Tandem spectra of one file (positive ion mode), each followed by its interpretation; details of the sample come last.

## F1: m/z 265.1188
173.0601: 1.00 C11H9O2+ (loss of C2H8N2O2), 95.0862: 0.92 C7H11+, 81.0704: 0.84 C6H9+, 79.0548: 0.81 C6H7+, 247.1332: 0.80, 145.0647: 0.79 C10H9O+, 93.0702: 0.75 C7H9+, 99.0443: 0.74 C5H7O2+, 205.0853: 0.74 C12H13O3+ (loss of CH4N2O), 107.0857: 0.73 C8H11+, 117.0703: 0.73 C9H9+, 105.0702: 0.72 C8H9+, 165.0696: 0.68, 95.0497: 0.67 C6H7O+
Annotation: Tentative composition C13H17N2O4+. Estimated probability 0.59. Retention time: 4.2 min.

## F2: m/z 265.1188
81.0706: 1.00 C6H9+, 93.0704: 0.95 C7H9+, 95.0859: 0.88 C7H11+, 247.1687: 0.72, 119.0858: 0.72 C9H11+, 109.0652: 0.69 C7H9O+, 247.1323: 0.67, 121.1015: 0.60 C9H13+, 105.0702: 0.60 C8H9+, 145.0648: 0.57 C10H9O+, 67.0548: 0.54 C5H7+, 111.0443: 0.51 C6H7O2+, 205.0858: 0.50 C12H13O3+ (loss of CH4N2O), 173.0600: 0.49 C11H9O2+ (loss of C2H8N2O2)
Annotation: Tentative composition C13H17N2O4+. Estimated probability 0.58. Retention time: 4.3 min.

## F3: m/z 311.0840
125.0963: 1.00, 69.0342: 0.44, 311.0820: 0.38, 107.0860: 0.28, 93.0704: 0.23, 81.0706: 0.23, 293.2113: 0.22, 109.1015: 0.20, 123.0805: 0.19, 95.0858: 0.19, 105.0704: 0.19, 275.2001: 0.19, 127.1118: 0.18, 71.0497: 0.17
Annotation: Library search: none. No formula scored well. By mass alone: 109.1015 C8H13+, 107.0860 C8H11+, 105.0704 C8H9+, 95.0858 C7H11+. Retention time: 4.3 min.

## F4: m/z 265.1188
81.0705: 1.00 C6H9+, 173.0595: 0.92 C11H9O2+ (loss of C2H8N2O2), 95.0864: 0.84 C7H11+, 93.0704: 0.81 C7H9+, 247.1319: 0.80, 145.0647: 0.73 C10H9O+, 99.0444: 0.65 C5H7O2+, 121.1013: 0.65 C9H13+, 205.0860: 0.64 C12H13O3+ (loss of CH4N2O), 119.0855: 0.61 C9H11+, 247.1693: 0.61, 109.0651: 0.57 C7H9O+, 105.0699: 0.56 C8H9+, 95.0496: 0.52 C6H7O+
Annotation: Tentative composition C13H17N2O4+. Estimated probability 0.61. Retention time: 4.3 min.

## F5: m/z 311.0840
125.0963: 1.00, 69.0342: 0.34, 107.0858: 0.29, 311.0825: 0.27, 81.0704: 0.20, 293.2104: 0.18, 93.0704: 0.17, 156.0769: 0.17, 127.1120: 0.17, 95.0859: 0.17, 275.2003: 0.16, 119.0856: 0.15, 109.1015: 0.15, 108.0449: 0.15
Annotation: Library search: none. No formula scored well. By mass alone: 119.0856 C9H11+, 109.1015 C8H13+, 108.0449 C6H6NO+, 107.0858 C8H11+, 95.0859 C7H11+, 93.0704 C7H9+. Retention time: 4.3 min.

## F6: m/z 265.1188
81.0703: 1.00 C6H9+, 105.0699: 0.88 C8H9+, 145.0650: 0.83 C10H9O+, 173.0597: 0.76 C11H9O2+ (loss of C2H8N2O2), 247.1323: 0.75, 247.1689: 0.73, 93.0704: 0.72 C7H9+, 107.0859: 0.71 C8H11+, 55.0550: 0.70 C4H7+, 145.1014: 0.69 C11H13+, 95.0860: 0.67 C7H11+, 131.0857: 0.67 C10H11+, 67.0550: 0.66 C5H7+, 99.0445: 0.61 C5H7O2+
Annotation: Tentative composition C13H17N2O4+. Estimated probability 0.60. Retention time: 4.2 min.

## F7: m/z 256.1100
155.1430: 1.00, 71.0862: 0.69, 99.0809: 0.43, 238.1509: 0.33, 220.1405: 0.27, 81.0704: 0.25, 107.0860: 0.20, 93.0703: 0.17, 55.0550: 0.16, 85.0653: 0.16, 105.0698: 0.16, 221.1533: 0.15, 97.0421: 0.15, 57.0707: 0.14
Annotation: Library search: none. No formula scored well. By mass alone: 155.1430 C10H19O+, 107.0860 C8H11+, 105.0698 C8H9+, 99.0809 C6H11O+, 93.0703 C7H9+, 85.0653 C5H9O+, 81.0704 C6H9+. Retention time: 4.3 min.

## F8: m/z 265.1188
247.1319: 1.00, 107.0859: 0.95 C8H11+, 81.0705: 0.92 C6H9+, 93.0704: 0.92 C7H9+, 99.0445: 0.91 C5H7O2+, 67.0549: 0.90 C5H7+, 119.0858: 0.83 C9H11+, 247.1689: 0.80, 145.1012: 0.75 C11H13+, 105.0701: 0.74 C8H9+, 109.0651: 0.70 C7H9O+, 91.0547: 0.70 C7H7+, 205.0861: 0.70 C12H13O3+ (loss of CH4N2O), 95.0861: 0.67 C7H11+
Annotation: The ion is C13H17N2O4+. This scan alone may not settle the call. Estimated probability 0.91. Retention time: 4.2 min.

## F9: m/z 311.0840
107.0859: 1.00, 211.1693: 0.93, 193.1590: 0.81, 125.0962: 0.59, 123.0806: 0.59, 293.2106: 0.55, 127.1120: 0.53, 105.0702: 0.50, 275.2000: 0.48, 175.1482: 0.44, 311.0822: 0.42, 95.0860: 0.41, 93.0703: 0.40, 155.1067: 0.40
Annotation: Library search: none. No formula scored well. By mass alone: 107.0859 C8H11+, 105.0702 C8H9+, 95.0860 C7H11+, 93.0703 C7H9+. Retention time: 4.2 min.

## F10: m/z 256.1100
155.1430: 1.00 C10H19O+, 71.0861: 0.57 C5H11+, 99.0810: 0.35 C6H11O+, 95.0862: 0.28 C7H11+, 69.0706: 0.27 C5H9+, 56.9656: 0.23, 67.0549: 0.22 C5H7+, 158.9765: 0.22, 91.0549: 0.22 C7H7+, 81.0704: 0.20 C6H9+, 55.0552: 0.17 C4H7+, 195.1323: 0.15, 209.7762: 0.15, 123.0808: 0.15 C8H11O+
Annotation: Tentative composition C13H19ClNO2+. The call may need more than this one scan. Estimated probability 0.51. Retention time: 4.2 min.

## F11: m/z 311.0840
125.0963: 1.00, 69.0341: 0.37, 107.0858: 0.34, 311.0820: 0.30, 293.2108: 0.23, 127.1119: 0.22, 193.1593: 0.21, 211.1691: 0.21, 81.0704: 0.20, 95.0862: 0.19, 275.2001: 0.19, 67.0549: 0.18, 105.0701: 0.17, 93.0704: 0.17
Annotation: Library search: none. No formula scored well. By mass alone: 107.0858 C8H11+, 105.0701 C8H9+, 93.0704 C7H9+. Retention time: 4.2 min.

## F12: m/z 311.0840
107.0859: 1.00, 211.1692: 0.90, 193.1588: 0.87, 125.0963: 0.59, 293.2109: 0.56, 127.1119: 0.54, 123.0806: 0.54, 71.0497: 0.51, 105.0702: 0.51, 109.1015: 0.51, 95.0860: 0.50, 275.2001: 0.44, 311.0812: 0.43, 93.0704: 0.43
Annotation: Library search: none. No formula scored well. By mass alone: 109.1015 C8H13+, 107.0859 C8H11+, 105.0702 C8H9+, 95.0860 C7H11+, 93.0704 C7H9+. Retention time: 4.2 min.

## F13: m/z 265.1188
81.0705: 1.00 C6H9+, 173.0599: 1.00 C11H9O2+ (loss of C2H8N2O2), 93.0702: 0.92 C7H9+, 205.0862: 0.80 C12H13O3+ (loss of CH4N2O), 105.0704: 0.78 C8H9+, 145.0650: 0.78 C10H9O+, 247.1687: 0.77, 95.0858: 0.72 C7H11+, 79.0550: 0.65 C6H7+, 117.0701: 0.62 C9H9+, 99.0445: 0.62 C5H7O2+, 247.1330: 0.62, 159.1165: 0.57 C12H15+, 107.0857: 0.51 C8H11+
Annotation: Tentative composition C13H17N2O4+. Estimated probability 0.60. Retention time: 4.3 min.

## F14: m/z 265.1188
95.0858: 1.00 C7H11+, 93.0705: 0.66 C7H9+, 119.0855: 0.55 C9H11+, 67.0550: 0.54 C5H7+, 91.0545: 0.52 C7H7+, 105.0701: 0.47 C8H9+, 81.0704: 0.46 C6H9+, 79.0548: 0.44 C6H7+, 131.0856: 0.43 C10H11+, 219.0585: 0.43, 95.0496: 0.42 C6H7O+, 107.0858: 0.42 C8H11+, 137.0961: 0.40 C9H13O+, 247.1324: 0.38
Annotation: The ion is C13H17N2O4+. This scan alone may not settle the call. Estimated probability 0.91. Retention time: 4.3 min.

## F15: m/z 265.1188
81.0704: 1.00 C6H9+, 95.0859: 1.00 C7H11+, 119.0855: 0.93 C9H11+, 247.1327: 0.90, 205.0854: 0.87 C12H13O3+ (loss of CH4N2O), 247.1687: 0.84, 165.0695: 0.80, 93.0704: 0.74 C7H9+, 107.0857: 0.72 C8H11+, 173.0597: 0.71 C11H9O2+ (loss of C2H8N2O2), 105.0701: 0.68 C8H9+, 99.0443: 0.66 C5H7O2+, 95.0497: 0.63 C6H7O+, 79.0548: 0.61 C6H7+
Annotation: Tentative composition C13H17N2O4+. Estimated probability 0.57. Retention time: 4.2 min.

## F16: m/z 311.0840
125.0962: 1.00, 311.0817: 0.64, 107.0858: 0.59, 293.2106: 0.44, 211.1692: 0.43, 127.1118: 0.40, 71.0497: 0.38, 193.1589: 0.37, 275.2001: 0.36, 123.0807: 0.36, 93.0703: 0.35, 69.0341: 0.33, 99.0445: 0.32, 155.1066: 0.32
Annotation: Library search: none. No formula scored well. By mass alone: 107.0858 C8H11+, 99.0445 C5H7O2+, 93.0703 C7H9+. Retention time: 4.2 min.

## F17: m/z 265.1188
93.0705: 1.00 C7H9+, 205.0863: 0.96 C12H13O3+ (loss of CH4N2O), 81.0705: 0.92 C6H9+, 107.0861: 0.90 C8H11+, 105.0705: 0.90 C8H9+, 67.0549: 0.90 C5H7+, 95.0861: 0.87 C7H11+, 119.0860: 0.81 C9H11+, 247.1689: 0.77, 173.0602: 0.77 C11H9O2+ (loss of C2H8N2O2), 79.0550: 0.73 C6H7+, 91.0547: 0.71 C7H7+, 247.1331: 0.69, 109.0652: 0.67 C7H9O+
Annotation: The ion is C13H17N2O4+. This scan alone may not settle the call. Estimated probability 0.91. Retention time: 4.3 min.

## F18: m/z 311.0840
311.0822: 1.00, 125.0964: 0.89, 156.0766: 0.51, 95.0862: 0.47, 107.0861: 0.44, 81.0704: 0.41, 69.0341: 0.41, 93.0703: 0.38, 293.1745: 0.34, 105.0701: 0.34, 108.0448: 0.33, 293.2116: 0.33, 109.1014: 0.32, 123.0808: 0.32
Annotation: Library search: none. No formula scored well. By mass alone: 109.1014 C8H13+, 108.0448 C6H6NO+, 105.0701 C8H9+, 93.0703 C7H9+. Retention time: 4.3 min.

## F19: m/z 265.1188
95.0861: 1.00 C7H11+, 247.1330: 0.95, 205.0863: 0.91 C12H13O3+ (loss of CH4N2O), 93.0703: 0.88 C7H9+, 173.0600: 0.84 C11H9O2+ (loss of C2H8N2O2), 99.0446: 0.80 C5H7O2+, 107.0859: 0.79 C8H11+, 81.0705: 0.77 C6H9+, 91.0548: 0.74 C7H7+, 79.0549: 0.72 C6H7+, 145.0651: 0.70 C10H9O+, 123.0806: 0.61 C8H11O+, 109.0650: 0.59 C7H9O+, 247.1696: 0.56
Annotation: The ion is C13H17N2O4+. This scan alone may not settle the call. Estimated probability 0.91. Retention time: 4.2 min.

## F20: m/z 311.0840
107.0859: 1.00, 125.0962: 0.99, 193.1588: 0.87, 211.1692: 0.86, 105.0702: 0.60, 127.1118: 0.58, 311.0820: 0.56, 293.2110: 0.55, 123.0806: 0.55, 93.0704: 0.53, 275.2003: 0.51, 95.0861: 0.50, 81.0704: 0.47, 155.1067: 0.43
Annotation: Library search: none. No formula scored well. By mass alone: 107.0859 C8H11+, 105.0702 C8H9+, 93.0704 C7H9+, 81.0704 C6H9+. Retention time: 4.2 min.

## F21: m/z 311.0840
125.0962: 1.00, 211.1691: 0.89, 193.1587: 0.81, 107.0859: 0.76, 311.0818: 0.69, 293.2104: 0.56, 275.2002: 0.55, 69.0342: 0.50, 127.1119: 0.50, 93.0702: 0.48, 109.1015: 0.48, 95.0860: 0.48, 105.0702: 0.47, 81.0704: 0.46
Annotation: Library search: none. No formula scored well. By mass alone: 109.1015 C8H13+, 107.0859 C8H11+, 105.0702 C8H9+, 95.0860 C7H11+, 93.0702 C7H9+. Retention time: 4.2 min.

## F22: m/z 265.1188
93.0704: 1.00 C7H9+, 145.0650: 0.91 C10H9O+, 95.0860: 0.91 C7H11+, 107.0858: 0.88 C8H11+, 81.0704: 0.87 C6H9+, 105.0703: 0.82 C8H9+, 173.0599: 0.75 C11H9O2+ (loss of C2H8N2O2), 119.0857: 0.74 C9H11+, 247.1688: 0.72, 247.1327: 0.70, 205.1227: 0.66, 133.1013: 0.63 C10H13+, 95.0496: 0.62 C6H7O+, 91.0547: 0.62 C7H7+
Annotation: The ion is C13H17N2O4+. This scan alone may not settle the call. Estimated probability 0.91. Retention time: 4.2 min.

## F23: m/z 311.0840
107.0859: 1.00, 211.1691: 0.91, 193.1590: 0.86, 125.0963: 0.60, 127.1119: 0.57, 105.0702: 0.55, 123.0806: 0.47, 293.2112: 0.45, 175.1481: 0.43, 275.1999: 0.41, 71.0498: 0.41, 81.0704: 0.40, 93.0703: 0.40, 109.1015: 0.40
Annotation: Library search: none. No formula scored well. By mass alone: 109.1015 C8H13+, 107.0859 C8H11+, 105.0702 C8H9+, 93.0703 C7H9+. Retention time: 4.2 min.

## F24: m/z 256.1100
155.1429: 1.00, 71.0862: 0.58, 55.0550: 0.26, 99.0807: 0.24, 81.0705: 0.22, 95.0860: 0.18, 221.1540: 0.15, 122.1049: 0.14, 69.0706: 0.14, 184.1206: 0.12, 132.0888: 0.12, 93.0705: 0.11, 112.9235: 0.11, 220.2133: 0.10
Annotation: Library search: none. No formula scored well. By mass alone: 155.1429 C10H19O+, 99.0807 C6H11O+, 95.0860 C7H11+. Retention time: 4.3 min.

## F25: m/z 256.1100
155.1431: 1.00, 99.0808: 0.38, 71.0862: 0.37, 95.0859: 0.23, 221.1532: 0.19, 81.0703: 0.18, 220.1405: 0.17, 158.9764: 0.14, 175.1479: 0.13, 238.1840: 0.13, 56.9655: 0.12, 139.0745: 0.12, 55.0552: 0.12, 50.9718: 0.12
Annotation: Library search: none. No formula scored well. By mass alone: 155.1431 C10H19O+, 99.0808 C6H11O+, 95.0859 C7H11+, 81.0703 C6H9+. Retention time: 4.3 min.

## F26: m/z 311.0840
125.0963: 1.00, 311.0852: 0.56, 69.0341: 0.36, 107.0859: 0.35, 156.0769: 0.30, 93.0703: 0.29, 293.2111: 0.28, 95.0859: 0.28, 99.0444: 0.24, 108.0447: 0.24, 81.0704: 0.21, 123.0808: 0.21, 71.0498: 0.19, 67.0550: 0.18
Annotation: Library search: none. No formula scored well. By mass alone: 108.0447 C6H6NO+, 107.0859 C8H11+, 99.0444 C5H7O2+, 95.0859 C7H11+, 93.0703 C7H9+, 81.0704 C6H9+. Retention time: 4.3 min.

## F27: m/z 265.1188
119.0858: 1.00 C9H11+, 93.0703: 0.89 C7H9+, 95.0859: 0.82 C7H11+, 105.0702: 0.80 C8H9+, 81.0705: 0.78 C6H9+, 99.0447: 0.67 C5H7O2+, 145.0650: 0.67 C10H9O+, 91.0548: 0.66 C7H7+, 205.0860: 0.65 C12H13O3+ (loss of CH4N2O), 173.0600: 0.64 C11H9O2+ (loss of C2H8N2O2), 137.0962: 0.60 C9H13O+, 165.0700: 0.55, 247.1692: 0.51, 219.0590: 0.50
Annotation: The ion is C13H17N2O4+. This scan alone may not settle the call. Estimated probability 0.91. Retention time: 4.3 min.

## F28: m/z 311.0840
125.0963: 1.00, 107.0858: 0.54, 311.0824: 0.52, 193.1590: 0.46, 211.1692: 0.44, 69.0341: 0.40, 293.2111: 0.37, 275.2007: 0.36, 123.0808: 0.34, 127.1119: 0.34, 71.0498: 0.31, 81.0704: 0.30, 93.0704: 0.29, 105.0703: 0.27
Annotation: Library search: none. No formula scored well. By mass alone: 107.0858 C8H11+, 105.0703 C8H9+. Retention time: 4.2 min.

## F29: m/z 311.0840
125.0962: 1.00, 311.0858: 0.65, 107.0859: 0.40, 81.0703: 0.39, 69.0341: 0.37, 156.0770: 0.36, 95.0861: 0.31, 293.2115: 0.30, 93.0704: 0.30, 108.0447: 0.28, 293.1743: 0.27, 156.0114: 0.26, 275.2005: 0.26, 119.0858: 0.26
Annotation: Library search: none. Ranked ion formulas (unconfirmed): C19H16ClO2+ (47% of fragment height). By mass alone: 119.0858 C9H11+, 108.0447 C6H6NO+, 107.0859 C8H11+, 95.0861 C7H11+, 81.0703 C6H9+. Retention time: 4.3 min.

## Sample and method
Source given for the study: chemicals
MS platform: Q Exactive Plus
Preparation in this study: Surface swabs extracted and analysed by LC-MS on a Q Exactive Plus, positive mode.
Sample metadata: material: surface swab; method: positive mode, Q Exactive Plus; setting: stair handrail
Dataset: 06242021-swab-project- -run-by
Keywords: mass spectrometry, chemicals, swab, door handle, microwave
